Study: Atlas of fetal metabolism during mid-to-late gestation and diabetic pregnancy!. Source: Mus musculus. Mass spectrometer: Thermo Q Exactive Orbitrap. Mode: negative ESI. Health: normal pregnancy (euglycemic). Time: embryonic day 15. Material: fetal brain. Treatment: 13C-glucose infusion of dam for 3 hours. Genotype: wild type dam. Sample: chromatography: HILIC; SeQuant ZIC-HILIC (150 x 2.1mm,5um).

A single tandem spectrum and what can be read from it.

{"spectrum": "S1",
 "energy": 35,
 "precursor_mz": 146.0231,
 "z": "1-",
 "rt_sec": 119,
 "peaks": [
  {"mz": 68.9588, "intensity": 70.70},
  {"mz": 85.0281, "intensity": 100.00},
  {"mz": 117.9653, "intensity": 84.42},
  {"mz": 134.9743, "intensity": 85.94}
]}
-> Likely inorganic or metal-containing ion.
